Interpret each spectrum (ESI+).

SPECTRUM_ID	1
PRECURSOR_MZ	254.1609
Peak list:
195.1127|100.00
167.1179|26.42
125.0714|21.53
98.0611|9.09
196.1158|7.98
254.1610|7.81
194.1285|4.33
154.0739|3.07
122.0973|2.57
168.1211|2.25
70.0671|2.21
[M+H]+ of C11H19N5O2; a weak lead is Verpacamide A, NC(N)=NCCCC1NC(=O)C2CCCN2C1=O or something close to it. RT = 24 s.
Annotated peaks: 98.0611: C5H8NO+ loss of C6H12N4O; 125.0714: C6H9N2O+ loss of C5H11N3O; 167.1179: C9H15N2O+ loss of C2H5N3O; 194.1285: C10H16N3O+ loss of CH4N2O; 195.1127: C10H15N2O2+ loss of CH5N3; 254.1610: C11H20N5O2+ precursor
Candidates for C11H19N5O2 [M+H]+, with the chance of each: Verpacamide A, NC(N)=NCCCC1NC(=O)C2CCCN2C1=O: 0.68; not listed: 0.32

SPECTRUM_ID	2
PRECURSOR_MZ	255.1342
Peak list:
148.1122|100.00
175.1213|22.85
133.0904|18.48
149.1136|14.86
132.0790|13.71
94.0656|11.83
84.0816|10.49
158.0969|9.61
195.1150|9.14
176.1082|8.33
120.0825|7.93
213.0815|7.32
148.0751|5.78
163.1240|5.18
Likely formula C12H18N2O4 ([M+H]+, ion C12H19N2O4+). RT = 42 s.
Annotated peaks: 84.0816: C5H10N+ loss of C7H9NO4; 94.0656: C6H8N+ loss of C6H11NO4; 148.0751: C9H10NO+ loss of C3H9NO3; 148.1122: C10H14N+ loss of C2H5NO4; 158.0969: C11H12N+ loss of CH7NO4; 163.1240: C10H15N2+ loss of C2H4O4; 176.1082: C11H14NO+ loss of CH5NO3
Candidates for C12H18N2O4 [M+H]+, with the chance of each: pyrraline, NC(CCCCn1c(C=O)ccc1CO)C(=O)O: 0.30; not listed: 0.70

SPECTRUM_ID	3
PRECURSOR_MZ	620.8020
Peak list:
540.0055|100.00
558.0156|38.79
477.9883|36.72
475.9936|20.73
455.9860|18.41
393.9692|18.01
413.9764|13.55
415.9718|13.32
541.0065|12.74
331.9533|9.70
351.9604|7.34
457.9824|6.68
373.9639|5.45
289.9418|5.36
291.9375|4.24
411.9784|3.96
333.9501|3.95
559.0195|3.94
Likely inorganic or metal-containing ion. RT = 197 s

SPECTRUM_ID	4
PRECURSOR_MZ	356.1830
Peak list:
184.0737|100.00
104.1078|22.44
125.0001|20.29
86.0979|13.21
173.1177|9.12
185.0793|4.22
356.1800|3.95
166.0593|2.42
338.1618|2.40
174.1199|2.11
Likely the lipid LPC 6:0 (C14H30NO7P, [M+H]+). RT = 202 s.
Annotated peaks: 104.1078: C5H14NO+; 125.0001: C2H6O4P+; 173.1177: C9H17O3+ loss of C5H14NO4P; 184.0737: C5H15NO4P+ loss of C9H16O3; 356.1800: C14H31NO7P+ precursor

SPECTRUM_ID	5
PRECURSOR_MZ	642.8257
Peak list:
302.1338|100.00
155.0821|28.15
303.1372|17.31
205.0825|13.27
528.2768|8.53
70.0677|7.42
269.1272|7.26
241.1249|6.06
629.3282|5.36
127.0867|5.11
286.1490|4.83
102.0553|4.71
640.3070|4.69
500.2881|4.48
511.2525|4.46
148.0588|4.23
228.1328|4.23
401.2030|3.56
Fragments with one fitting formula: 155.0821 C7H11N2O2+, 127.0867 C6H11N2O+. RT = 220 s

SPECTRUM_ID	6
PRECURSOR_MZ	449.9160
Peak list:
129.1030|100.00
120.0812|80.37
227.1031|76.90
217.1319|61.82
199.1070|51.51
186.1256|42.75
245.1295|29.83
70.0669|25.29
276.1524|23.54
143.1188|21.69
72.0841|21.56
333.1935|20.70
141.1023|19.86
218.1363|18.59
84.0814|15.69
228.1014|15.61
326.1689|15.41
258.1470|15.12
Fragments with one fitting formula: 141.1023 C7H13N2O+, 129.1030 C6H13N2O+, 120.0812 C8H10N+, 84.0814 C5H10N+. Commonly read as 120.0812 (phenylalanine immonium), 84.0814 (lysine or pipecolate immonium), though other structures fit. RT = 237 s

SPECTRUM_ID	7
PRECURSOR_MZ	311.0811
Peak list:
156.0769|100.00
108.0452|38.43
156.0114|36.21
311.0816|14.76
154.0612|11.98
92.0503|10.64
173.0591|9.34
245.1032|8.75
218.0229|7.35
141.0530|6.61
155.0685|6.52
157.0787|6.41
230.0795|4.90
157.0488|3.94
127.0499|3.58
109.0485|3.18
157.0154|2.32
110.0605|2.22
[M+H]+ of C12H14N4O4S, probably Sulfadimethoxine, COc1cc(NS(=O)(=O)c2ccc(N)cc2)nc(OC)n1. RT = 261 s.
Annotated peaks: 92.0503: C6H6N+; 108.0452: C6H6NO+; 154.0612: C6H8N3O2+ loss of C6H7NO2S; 156.0114: C6H6NO2S+ loss of C6H9N3O2; 156.0769: C6H10N3O2+ loss of C6H5NO2S; 218.0229: C6H8N3O4S+ loss of C6H7N; 245.1032: C12H13N4O2+ loss of H2O2S; 311.0816: C12H15N4O4S+ precursor
Candidates for C12H14N4O4S [M+H]+, with the chance of each: Sulfadimethoxine, COc1cc(NS(=O)(=O)c2ccc(N)cc2)nc(OC)n1: 0.79; sulphamoprine, COc1cc(OC)nc(NS(=O)(=O)c2ccc(N)cc2)n1: 0.09; Sulfadoxine, COc1ncnc(NS(=O)(=O)c2ccc(N)cc2)c1OC: 0.05; not listed: 0.07

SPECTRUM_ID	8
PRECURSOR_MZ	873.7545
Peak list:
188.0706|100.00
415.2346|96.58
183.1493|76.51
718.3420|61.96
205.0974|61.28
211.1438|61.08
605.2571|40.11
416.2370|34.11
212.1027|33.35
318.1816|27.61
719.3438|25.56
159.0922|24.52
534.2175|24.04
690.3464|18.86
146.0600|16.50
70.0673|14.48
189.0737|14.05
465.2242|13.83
Fragments with one fitting formula: 159.0922 C10H11N2+. Commonly read as 159.0922 (tryptophan immonium), though other structures fit. RT = 278 s

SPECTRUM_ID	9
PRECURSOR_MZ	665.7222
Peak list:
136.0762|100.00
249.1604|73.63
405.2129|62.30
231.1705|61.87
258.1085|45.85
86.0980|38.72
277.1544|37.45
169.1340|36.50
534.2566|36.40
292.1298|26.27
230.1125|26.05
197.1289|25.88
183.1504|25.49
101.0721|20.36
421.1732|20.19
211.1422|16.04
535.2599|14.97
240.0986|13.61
Fragments with one fitting formula: 169.1340 C9H17N2O+, 136.0762 C8H10NO+. Commonly read as 136.0762 (tyrosine immonium), though other structures fit. RT = 296 s

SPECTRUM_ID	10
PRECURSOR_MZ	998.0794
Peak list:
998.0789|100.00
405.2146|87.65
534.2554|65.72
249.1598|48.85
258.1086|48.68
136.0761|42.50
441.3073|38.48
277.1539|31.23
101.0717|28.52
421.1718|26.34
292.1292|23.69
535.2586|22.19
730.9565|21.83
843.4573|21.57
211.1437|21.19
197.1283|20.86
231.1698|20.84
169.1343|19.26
Fragments with one fitting formula: 169.1343 C9H17N2O+, 136.0761 C8H10NO+. Commonly read as 136.0761 (tyrosine immonium), though other structures fit. RT = 297 s

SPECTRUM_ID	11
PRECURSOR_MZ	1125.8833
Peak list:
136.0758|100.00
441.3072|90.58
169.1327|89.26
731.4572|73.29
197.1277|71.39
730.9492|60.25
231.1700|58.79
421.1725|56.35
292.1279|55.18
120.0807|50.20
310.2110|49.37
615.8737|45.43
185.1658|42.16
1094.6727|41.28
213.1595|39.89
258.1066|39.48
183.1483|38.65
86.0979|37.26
Fragments with one fitting formula: 136.0758 C8H10NO+, 120.0807 C8H10N+. Commonly read as 136.0758 (tyrosine immonium), 120.0807 (phenylalanine immonium), though other structures fit. RT = 304 s

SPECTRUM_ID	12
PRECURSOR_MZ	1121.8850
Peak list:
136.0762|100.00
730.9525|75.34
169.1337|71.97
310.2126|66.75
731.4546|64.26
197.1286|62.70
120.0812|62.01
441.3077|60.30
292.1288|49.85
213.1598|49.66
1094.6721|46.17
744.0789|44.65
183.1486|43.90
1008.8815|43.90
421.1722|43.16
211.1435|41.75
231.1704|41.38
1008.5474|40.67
Fragments with one fitting formula: 169.1337 C9H17N2O+, 136.0762 C8H10NO+, 120.0812 C8H10N+. Commonly read as 136.0762 (tyrosine immonium), 120.0812 (phenylalanine immonium), though other structures fit. RT = 310 s

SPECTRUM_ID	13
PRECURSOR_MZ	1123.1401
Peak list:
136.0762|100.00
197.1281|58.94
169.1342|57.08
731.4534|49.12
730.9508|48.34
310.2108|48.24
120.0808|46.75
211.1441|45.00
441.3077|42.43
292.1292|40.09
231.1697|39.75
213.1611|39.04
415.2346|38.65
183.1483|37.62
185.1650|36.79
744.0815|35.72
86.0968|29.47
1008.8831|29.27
Fragments with one fitting formula: 169.1342 C9H17N2O+, 136.0762 C8H10NO+, 120.0808 C8H10N+, 86.0968 C5H12N+. Commonly read as 136.0762 (tyrosine immonium), 120.0808 (phenylalanine immonium), 86.0968 (leucine or isoleucine immonium), though other structures fit. RT = 312 s

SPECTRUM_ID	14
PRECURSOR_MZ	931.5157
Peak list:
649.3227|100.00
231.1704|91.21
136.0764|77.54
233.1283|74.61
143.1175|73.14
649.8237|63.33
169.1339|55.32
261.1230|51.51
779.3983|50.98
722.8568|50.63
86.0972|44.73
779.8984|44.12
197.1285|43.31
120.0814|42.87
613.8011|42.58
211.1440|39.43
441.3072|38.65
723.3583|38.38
Fragments with one fitting formula: 169.1339 C9H17N2O+, 136.0764 C8H10NO+, 120.0814 C8H10N+. Commonly read as 136.0764 (tyrosine immonium), 120.0814 (phenylalanine immonium), though other structures fit. RT = 317 s

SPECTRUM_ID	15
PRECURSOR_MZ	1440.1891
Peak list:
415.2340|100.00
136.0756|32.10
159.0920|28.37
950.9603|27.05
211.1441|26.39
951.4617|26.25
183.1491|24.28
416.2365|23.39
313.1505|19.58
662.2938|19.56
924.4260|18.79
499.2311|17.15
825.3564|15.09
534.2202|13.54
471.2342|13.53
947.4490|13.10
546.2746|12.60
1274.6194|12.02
Fragments with one fitting formula: 159.0920 C10H11N2+, 136.0756 C8H10NO+. Commonly read as 159.0920 (tryptophan immonium), 136.0756 (tyrosine immonium), though other structures fit. RT = 317 s

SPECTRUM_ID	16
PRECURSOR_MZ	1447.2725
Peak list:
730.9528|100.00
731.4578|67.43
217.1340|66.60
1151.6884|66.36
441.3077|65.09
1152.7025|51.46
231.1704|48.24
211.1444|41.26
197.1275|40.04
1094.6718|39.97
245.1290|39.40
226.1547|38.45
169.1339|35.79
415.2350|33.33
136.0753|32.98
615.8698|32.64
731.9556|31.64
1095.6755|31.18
Fragments with one fitting formula: 169.1339 C9H17N2O+. RT = 320 s

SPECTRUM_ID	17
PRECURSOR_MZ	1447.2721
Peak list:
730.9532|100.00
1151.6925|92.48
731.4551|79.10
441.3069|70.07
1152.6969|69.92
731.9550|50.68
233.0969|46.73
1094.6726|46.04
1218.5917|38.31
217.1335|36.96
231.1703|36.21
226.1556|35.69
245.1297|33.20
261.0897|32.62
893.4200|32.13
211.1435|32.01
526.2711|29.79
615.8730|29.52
Unassigned. RT = 324 s

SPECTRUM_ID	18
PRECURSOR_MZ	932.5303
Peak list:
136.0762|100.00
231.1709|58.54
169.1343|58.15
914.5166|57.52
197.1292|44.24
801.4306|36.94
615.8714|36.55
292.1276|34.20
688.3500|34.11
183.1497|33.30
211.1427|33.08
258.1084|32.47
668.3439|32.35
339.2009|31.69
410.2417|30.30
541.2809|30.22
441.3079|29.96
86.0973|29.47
Fragments with one fitting formula: 169.1343 C9H17N2O+, 136.0762 C8H10NO+. Commonly read as 136.0762 (tyrosine immonium), though other structures fit. RT = 328 s

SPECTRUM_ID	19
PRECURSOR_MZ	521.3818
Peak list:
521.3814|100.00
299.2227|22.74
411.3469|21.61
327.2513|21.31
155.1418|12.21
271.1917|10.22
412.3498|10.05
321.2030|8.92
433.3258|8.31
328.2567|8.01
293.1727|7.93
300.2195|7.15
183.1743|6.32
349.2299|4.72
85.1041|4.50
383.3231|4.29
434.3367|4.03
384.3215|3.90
Best ion formula, uncertain: C29H54NaO6+. RT = 646 s.
Annotated peaks: 183.1743: C12H23O+; 271.1917: C15H27O4+; 293.1727: C15H26NaO4+; 299.2227: C17H31O4+; 327.2513: C17H36NaO4+ loss of C12H18O2; 411.3469: C25H47O4+ loss of C4H7NaO2; 521.3814: C29H54NaO6+ precursor

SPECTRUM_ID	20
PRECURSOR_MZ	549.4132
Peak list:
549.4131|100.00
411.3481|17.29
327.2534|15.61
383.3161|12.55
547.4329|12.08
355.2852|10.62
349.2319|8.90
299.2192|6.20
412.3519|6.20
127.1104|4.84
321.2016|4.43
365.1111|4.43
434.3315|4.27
Best ion formula, uncertain: C31H58NaO6+. RT = 669 s.
Annotated peaks: 299.2192: C15H32NaO4+; 327.2534: C19H35O4+; 355.2852: C21H39O4+ loss of C10H19NaO2; 383.3161: C23H43O4+ loss of C8H15NaO2; 411.3481: C25H47O4+ loss of C6H11NaO2; 549.4131: C31H58NaO6+ precursor

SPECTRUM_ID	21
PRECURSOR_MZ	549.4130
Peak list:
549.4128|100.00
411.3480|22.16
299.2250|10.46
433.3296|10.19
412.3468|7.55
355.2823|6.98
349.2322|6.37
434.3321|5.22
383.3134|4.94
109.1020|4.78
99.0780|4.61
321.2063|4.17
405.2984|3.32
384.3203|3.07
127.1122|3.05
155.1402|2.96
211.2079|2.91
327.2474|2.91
Best ion formula, uncertain: C31H58NaO6+. RT = 671 s.
Annotated peaks: 109.1020: C8H13+; 127.1122: C8H15O+; 355.2823: C19H40NaO4+ loss of C12H18O2; 383.3134: C21H44NaO4+ loss of C10H14O2; 405.2984: C23H42NaO4+ loss of C8H16O2; 411.3480: C25H47O4+ loss of C6H11NaO2; 433.3296: C25H46NaO4+ loss of C6H12O2; 549.4128: C31H58NaO6+ precursor

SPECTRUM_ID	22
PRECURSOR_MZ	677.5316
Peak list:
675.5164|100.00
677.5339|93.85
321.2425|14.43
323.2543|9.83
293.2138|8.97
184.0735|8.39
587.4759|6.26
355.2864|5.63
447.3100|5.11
Best ion formula, uncertain: C39H74NaO7+. RT = 693 s

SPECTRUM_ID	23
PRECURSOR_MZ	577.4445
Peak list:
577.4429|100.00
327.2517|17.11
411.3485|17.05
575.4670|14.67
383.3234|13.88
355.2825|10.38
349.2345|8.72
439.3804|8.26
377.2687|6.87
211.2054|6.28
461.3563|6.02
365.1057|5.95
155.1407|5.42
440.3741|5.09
Likely formula C33H62O6 ([M+Na]+, ion C33H62NaO6+). RT = 699 s.
Annotated peaks: 211.2054: C14H27O+; 327.2517: C17H36NaO4+; 349.2345: C19H34NaO4+; 355.2825: C19H40NaO4+; 411.3485: C25H47O4+ loss of C8H15NaO2; 439.3804: C27H51O4+ loss of C6H11NaO2; 577.4429: C33H62NaO6+ precursor

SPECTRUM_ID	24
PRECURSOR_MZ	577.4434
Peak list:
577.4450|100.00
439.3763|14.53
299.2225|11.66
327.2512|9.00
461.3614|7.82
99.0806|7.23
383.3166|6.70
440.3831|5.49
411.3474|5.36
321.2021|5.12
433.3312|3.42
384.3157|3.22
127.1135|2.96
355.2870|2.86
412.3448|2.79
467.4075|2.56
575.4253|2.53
Best ion formula, uncertain: C33H62NaO6+. RT = 702 s.
Annotated peaks: 99.0806: C6H11O+; 299.2225: C17H31O4+; 327.2512: C17H36NaO4+; 383.3166: C23H43O4+ loss of C10H19NaO2; 411.3474: C25H47O4+ loss of C8H15NaO2; 439.3763: C25H52NaO4+ loss of C8H10O2; 461.3614: C27H50NaO4+ loss of C6H12O2; 467.4075: C27H56NaO4+ loss of C6H6O2; 577.4450: C33H62NaO6+ precursor

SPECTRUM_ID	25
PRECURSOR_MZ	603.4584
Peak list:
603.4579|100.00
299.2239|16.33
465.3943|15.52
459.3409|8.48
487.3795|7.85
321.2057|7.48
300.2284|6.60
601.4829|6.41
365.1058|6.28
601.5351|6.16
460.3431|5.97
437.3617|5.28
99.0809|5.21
Best ion formula, uncertain: C35H64NaO6+. This scan alone may not settle the call. RT = 703 s

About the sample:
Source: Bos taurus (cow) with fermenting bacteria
Acquired on: maXis
Study design: Metabolite profiling of commercial and homemade yogurts, milk with yogurt culture, and organic milk from a food metabolomics class project. Samples differ by product type and brand, with a few runs of solvent blanks and standards.
Method: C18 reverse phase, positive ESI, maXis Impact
Brand: homemade (Horizon milk + Oikos yogurt)
Material: milk with yogurt culture
Extract: ethanol-water (19:1)
Project: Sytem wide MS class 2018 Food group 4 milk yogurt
